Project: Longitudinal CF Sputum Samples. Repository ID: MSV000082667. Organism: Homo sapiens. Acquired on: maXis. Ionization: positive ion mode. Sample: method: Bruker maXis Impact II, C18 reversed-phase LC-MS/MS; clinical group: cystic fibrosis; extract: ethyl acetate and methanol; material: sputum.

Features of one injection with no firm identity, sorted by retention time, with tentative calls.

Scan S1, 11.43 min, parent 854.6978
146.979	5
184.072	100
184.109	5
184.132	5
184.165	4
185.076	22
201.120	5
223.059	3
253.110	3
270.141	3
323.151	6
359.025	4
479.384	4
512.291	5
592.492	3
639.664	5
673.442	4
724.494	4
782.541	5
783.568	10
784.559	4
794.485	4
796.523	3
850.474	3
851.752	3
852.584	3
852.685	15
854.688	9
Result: Best ion formula, uncertain: C50H97NO7P+. Confidence 0.58.
Annotated peaks: 184.109 = C6H19NO3P+; 184.132 = C10H18NO2+; 639.664 = C42H87O3+

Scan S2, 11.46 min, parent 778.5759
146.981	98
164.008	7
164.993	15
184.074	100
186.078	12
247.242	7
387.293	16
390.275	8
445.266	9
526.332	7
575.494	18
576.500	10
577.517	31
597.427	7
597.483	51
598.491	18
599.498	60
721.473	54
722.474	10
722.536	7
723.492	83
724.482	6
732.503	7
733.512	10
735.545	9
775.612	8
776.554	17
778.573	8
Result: Best ion formula, uncertain: C45H81NO7P+. This scan alone may not settle the call. Confidence 0.69.
Annotated peaks: 164.993 = C4H6O5P+; 247.242 = C18H31+; 526.332 = C28H49NO6P+; 576.500 = C36H66NO4+; 577.517 = C37H69O4+; 597.427 = C34H62O6P+ (C11H19NO lost); 733.512 = C43H74O7P+ (C2H7N lost); 778.573 = precursor

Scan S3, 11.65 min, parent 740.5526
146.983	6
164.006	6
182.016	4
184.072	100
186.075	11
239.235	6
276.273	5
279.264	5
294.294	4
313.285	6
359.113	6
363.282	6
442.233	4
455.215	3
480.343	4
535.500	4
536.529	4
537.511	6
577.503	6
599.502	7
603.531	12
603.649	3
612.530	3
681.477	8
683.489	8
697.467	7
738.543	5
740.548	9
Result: Likely the lipid PC O-34:4 (C42H78NO7P, [M+H]+). Confidence 0.75.
Annotated peaks: 146.983 = C4H4O4P+; 239.235 = C16H31O+; 313.285 = C23H37+; 442.233 = C22H37NO6P+; 480.343 = C24H51NO6P+; 599.502 = C39H67O4+ (C3H12NO3P lost); 603.531 = C39H71O4+ (C3H8NO3P lost)

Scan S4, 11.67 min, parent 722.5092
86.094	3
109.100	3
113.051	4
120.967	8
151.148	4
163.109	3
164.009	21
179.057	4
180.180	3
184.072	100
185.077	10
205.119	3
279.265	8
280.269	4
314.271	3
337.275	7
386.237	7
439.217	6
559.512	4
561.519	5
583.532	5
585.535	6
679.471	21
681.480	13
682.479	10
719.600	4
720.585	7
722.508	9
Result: Best ion formula, uncertain: C41H73NO7P+.
Annotated peaks: 120.967 = C2H2O4P+; 164.009 = C4H7NO4P+; 679.471 = C39H68O7P+ (C2H5N lost); 681.480 = C39H70O7P+ (C2H3N lost); 682.479 = C38H69NO7P+ (C3H4 lost); 722.508 = precursor

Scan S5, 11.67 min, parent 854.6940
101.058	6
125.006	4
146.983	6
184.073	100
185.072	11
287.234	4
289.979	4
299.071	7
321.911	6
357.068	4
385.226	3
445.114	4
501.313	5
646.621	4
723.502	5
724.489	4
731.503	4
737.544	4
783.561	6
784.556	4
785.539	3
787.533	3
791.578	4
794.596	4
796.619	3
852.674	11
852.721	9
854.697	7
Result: Best ion formula, uncertain: C50H97NO7P+. This scan alone may not settle the call. Confidence 0.67.
Annotated peaks: 101.058 = C5H9O2+; 146.983 = C4H4O4P+; 646.621 = C39H85NO3P+; 854.697 = precursor

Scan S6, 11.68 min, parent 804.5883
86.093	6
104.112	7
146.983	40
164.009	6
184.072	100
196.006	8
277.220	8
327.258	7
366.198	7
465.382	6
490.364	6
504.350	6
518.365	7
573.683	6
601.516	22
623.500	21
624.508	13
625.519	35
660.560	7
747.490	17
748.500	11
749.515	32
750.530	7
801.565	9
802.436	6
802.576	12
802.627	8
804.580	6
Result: Best ion formula, uncertain: C47H83NO7P+.
Annotated peaks: 146.983 = C4H4O4P+; 164.009 = C4H7NO4P+; 490.364 = C26H53NO5P+; 601.516 = C39H69O4+

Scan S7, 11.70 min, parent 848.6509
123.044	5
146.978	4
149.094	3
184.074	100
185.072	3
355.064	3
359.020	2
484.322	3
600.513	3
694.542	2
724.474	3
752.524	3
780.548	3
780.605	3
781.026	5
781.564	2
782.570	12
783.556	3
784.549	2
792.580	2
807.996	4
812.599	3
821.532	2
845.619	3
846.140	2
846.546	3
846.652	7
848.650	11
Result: Tentatively the lipid PC O-42:6 (C50H90NO7P, [M+H]+). Confidence 0.58.
Annotated peaks: 123.044 = C7H7O2+; 848.650 = precursor

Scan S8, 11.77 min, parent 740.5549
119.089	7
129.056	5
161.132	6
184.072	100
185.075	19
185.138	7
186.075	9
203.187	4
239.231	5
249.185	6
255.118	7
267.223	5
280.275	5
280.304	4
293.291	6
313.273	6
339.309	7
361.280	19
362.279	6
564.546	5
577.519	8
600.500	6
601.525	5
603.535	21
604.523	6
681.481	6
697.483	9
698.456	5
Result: Ion C42H79NO7P+, likely [M+H]+ of C42H78NO7P; structure open. Likely class: Glycerophospholipids. Confidence 0.75.
Annotated peaks: 161.132 = C12H17+; 249.185 = C16H25O2+; 255.118 = C20H15+; 313.273 = C19H37O3+; 362.279 = C19H41NO3P+; 577.519 = C37H69O4+ (C5H10NO3P lost); 600.500 = C38H66NO4+ (C4H13O3P lost); 603.535 = C39H71O4+ (C3H8NO3P lost); 681.481 = C39H70O7P+ (C3H9N lost)

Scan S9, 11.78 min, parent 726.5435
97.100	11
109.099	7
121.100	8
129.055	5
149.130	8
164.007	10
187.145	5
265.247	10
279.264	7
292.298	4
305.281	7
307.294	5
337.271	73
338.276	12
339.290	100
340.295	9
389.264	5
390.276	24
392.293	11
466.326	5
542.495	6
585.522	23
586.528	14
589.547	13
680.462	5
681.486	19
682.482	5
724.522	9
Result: Tentatively the lipid PE O-36:4 (C41H76NO7P, [M+H]+). Confidence 0.55.
Annotated peaks: 97.100 = C7H13+; 121.100 = C9H13+; 129.055 = C6H9O3+; 292.298 = C20H38N+; 305.281 = C21H37O+; 337.271 = C21H37O3+; 339.290 = C21H39O3+; 466.326 = C23H49NO6P+; 585.522 = C39H69O3+ (C2H8NO4P lost); 586.528 = C35H73NO3P+ (C6H4O4 lost); 681.486 = C39H70O7P+ (C2H7N lost); 682.482 = C38H69NO7P+ (C3H8 lost)

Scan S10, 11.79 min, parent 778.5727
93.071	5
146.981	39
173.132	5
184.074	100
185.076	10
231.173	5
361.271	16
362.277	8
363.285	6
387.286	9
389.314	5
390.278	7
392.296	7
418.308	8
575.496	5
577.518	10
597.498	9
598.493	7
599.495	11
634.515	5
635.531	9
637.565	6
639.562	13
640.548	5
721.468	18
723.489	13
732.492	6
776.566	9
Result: Best ion formula, uncertain: C45H81NO7P+. Likely class: Glycerophospholipids. Confidence 0.75.
Annotated peaks: 93.071 = C7H9+; 173.132 = C13H17+; 231.173 = C16H23O+; 361.271 = C23H37O3+; 363.285 = C23H39O3+; 387.286 = C25H39O3+; 389.314 = C22H46O3P+; 577.518 = C37H69O4+; 637.565 = C40H78O3P+ (C5H3NO4 lost)

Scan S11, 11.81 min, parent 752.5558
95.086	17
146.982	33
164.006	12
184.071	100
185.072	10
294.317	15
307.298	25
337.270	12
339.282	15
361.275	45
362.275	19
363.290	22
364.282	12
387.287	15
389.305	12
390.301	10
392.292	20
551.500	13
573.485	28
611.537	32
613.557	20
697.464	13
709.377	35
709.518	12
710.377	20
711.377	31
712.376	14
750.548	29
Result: Best ion formula, uncertain: C43H79NO7P+. Likely class: Glycerophospholipids. Confidence 0.58.
Annotated peaks: 95.086 = C7H11+; 146.982 = C4H4O4P+; 294.317 = C20H40N+; 307.298 = C21H39O+; 337.270 = C21H37O3+; 363.290 = C23H39O3+; 364.282 = C22H38NO3+; 387.287 = C25H39O3+; 389.305 = C25H41O3+; 390.301 = C24H40NO3+; 551.500 = C35H67O4+; 573.485 = C37H65O4+ (C6H14NO3P lost); 611.537 = C41H71O3+ (C2H8NO4P lost); 613.557 = C41H73O3+ (C2H6NO4P lost); 709.518 = C41H74O7P+ (C2H5N lost)

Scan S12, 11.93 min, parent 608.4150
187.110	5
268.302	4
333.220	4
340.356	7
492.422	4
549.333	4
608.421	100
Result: Best ion formula, uncertain: C36H60NNaO3P+. This ion alone may not settle the call.

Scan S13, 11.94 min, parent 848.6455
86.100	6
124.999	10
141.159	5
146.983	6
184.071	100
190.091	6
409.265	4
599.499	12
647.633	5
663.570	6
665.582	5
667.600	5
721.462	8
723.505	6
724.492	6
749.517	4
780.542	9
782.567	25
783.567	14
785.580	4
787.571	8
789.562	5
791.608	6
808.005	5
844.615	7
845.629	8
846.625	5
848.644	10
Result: Best ion formula, uncertain: C50H91NO7P+. This scan alone may not settle the call. Confidence 0.73.
Annotated peaks: 124.999 = C2H6O4P+; 146.983 = C4H4O4P+; 599.499 = C39H67O4+; 647.633 = C43H83O3+; 667.600 = C45H79O3+ (C5H12NO4P lost); 785.580 = C48H82O6P+ (C2H9NO lost); 848.644 = precursor

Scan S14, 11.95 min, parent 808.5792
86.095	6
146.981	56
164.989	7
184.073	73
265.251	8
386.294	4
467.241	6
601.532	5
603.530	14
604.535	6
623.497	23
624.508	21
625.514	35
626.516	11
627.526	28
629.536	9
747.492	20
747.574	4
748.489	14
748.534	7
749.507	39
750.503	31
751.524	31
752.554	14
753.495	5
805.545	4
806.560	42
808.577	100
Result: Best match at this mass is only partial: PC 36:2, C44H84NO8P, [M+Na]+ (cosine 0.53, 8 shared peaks). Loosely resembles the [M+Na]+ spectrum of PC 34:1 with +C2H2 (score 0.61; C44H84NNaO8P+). Neutral losses: C3H9N to 749.507. Fragments with one fitting formula: 86.095 C5H12N+.

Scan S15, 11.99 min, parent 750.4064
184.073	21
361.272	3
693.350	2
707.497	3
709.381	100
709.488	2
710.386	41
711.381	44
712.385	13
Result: Candidate ion formulas, none certain: C39H60NO13+ 0.13.

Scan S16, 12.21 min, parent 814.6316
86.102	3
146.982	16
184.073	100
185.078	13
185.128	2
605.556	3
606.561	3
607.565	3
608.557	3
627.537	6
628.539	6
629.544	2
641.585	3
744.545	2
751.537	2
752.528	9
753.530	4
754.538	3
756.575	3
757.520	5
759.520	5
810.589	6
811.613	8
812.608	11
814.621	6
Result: Ion C46H89NO8P+, likely [M+H]+ of C46H88NO8P; structure open. Likely class: Glycerophospholipids. Confidence 0.75.
Annotated peaks: 628.539 = C37H75NO4P+ (C9H14O4 lost); 814.621 = precursor

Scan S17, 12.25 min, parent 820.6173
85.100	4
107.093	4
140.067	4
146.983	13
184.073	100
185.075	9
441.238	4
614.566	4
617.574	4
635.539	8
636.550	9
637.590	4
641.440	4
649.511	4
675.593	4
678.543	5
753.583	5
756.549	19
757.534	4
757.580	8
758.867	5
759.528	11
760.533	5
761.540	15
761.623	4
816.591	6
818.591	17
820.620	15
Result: Tentatively the lipid PC O-40:6 (C48H86NO7P, [M+H]+). This scan alone may not settle the call. Confidence 0.69.
Annotated peaks: 85.100 = C6H13+; 146.983 = C4H4O4P+; 637.590 = C44H77O2+ (C4H10NO5P lost); 649.511 = C36H74O7P+ (C12H13N lost); 678.543 = C37H77NO7P+ (C11H10 lost); 753.583 = C44H82O7P+ (C4H5N lost); 761.540 = C45H78O7P+ (C3H9N lost); 820.620 = precursor

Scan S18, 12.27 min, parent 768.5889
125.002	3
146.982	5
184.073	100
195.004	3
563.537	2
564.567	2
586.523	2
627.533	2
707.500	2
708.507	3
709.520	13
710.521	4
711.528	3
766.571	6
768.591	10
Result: Best ion formula, uncertain: C44H83NO7P+. This scan alone may not settle the call. Confidence 0.63.
Annotated peaks: 709.520 = C41H74O7P+ (C3H9N lost); 768.591 = precursor

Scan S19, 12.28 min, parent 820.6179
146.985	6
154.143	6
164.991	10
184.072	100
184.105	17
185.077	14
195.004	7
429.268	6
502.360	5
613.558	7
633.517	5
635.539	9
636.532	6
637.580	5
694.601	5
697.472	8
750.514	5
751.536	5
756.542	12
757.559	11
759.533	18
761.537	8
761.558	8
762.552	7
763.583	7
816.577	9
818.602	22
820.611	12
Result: Ion C48H87NO7P+, likely [M+H]+ of C48H86NO7P; structure open. Likely class: Glycerophospholipids. Confidence 0.78.
Annotated peaks: 146.985 = C4H4O4P+; 195.004 = C5H8O6P+; 502.360 = C27H53NO5P+; 613.558 = C41H73O3+; 633.517 = C36H74O6P+ (C12H13NO lost); 820.611 = precursor
